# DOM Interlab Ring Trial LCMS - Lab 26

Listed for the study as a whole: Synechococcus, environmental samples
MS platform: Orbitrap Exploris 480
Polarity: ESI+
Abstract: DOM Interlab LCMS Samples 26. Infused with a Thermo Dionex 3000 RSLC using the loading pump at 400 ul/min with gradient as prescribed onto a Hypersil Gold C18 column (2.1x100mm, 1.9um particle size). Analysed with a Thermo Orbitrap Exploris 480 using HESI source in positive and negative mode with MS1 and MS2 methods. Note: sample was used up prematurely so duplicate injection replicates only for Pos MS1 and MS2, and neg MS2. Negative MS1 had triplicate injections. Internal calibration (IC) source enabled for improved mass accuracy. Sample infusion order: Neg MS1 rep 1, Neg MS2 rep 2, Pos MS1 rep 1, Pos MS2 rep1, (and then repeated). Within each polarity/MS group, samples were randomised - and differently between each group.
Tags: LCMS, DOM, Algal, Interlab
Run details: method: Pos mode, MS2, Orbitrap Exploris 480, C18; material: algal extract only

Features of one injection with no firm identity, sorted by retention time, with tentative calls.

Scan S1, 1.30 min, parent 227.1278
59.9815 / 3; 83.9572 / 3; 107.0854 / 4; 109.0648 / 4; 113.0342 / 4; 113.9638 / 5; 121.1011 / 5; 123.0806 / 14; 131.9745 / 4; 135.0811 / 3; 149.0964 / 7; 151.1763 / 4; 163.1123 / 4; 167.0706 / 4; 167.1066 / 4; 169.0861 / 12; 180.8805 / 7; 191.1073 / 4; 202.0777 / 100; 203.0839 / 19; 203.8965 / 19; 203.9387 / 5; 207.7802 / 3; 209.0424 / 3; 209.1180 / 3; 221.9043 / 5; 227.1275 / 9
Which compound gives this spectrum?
Likely formula C12H18O4 ([M+H]+, ion C12H19O4+). Much of the strong signal is not assigned to this ion.

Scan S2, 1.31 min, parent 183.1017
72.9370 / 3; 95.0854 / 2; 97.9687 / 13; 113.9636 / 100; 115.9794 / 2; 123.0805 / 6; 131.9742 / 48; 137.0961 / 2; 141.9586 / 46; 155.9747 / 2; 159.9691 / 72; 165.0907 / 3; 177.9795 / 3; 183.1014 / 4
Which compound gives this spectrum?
Reads as inorganic or metal-containing ion.

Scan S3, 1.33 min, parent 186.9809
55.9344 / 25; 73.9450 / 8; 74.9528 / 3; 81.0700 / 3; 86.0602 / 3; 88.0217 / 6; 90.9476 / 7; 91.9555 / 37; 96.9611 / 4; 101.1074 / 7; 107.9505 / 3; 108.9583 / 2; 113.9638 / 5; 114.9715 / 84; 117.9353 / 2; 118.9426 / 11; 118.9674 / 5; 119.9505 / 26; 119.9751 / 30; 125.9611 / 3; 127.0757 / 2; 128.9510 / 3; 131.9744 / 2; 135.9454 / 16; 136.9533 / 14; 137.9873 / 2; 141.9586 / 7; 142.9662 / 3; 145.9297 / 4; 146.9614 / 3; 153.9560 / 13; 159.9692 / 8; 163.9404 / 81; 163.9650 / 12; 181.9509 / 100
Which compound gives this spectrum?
Reads as inorganic or metal-containing ion.

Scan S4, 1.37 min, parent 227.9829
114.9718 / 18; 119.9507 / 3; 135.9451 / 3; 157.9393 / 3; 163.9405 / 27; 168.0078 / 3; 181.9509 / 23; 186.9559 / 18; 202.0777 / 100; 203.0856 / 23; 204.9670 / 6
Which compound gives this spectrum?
Reads as inorganic or metal-containing ion.

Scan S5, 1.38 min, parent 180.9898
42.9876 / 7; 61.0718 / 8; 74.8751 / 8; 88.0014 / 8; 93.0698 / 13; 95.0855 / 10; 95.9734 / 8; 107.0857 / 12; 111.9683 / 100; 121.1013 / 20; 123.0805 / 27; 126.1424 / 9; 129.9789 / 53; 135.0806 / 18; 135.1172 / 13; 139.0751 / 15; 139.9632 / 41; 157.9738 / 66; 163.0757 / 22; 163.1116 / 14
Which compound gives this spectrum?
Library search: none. No formula scored well.

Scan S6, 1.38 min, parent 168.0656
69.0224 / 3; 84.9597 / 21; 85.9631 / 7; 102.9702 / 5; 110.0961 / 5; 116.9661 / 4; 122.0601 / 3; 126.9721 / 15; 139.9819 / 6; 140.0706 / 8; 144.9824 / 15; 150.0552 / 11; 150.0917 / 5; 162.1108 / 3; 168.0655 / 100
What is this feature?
The ion is C8H10NO3+. A better scan would help confirm this.

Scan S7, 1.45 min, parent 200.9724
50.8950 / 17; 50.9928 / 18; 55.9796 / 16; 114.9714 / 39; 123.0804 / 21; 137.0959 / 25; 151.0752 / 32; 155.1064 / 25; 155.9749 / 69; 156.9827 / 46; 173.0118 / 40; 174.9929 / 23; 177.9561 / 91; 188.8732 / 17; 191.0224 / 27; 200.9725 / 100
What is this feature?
Likely iron adduct ion: FeC5H7NO4+.

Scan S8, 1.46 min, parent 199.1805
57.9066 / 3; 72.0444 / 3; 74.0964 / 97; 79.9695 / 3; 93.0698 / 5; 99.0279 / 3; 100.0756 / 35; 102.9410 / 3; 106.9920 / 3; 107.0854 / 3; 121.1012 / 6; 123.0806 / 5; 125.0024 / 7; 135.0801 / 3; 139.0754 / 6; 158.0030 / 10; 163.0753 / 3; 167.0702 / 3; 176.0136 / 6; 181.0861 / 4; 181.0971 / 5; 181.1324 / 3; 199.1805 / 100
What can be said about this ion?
[M+H]+ of C11H22N2O; a weak lead is 3-cyclohexyl-1,1-diethylurea, CCN(CC)C(=O)NC1CCCCC1 or something close to it. Likely class: Organic carbonic acids and derivatives.
Possible structures for C11H22N2O [M+H]+ (probability): 3-cyclohexyl-1,1-diethylurea, CCN(CC)C(=O)NC1CCCCC1: 0.47 | not listed: 0.53
Fragment ions: m/z 199.1805 precursor | m/z 121.1012 C9H13+ | m/z 100.0756 C5H10NO+ | m/z 93.0698 C7H9+ | m/z 74.0964 C4H12N+
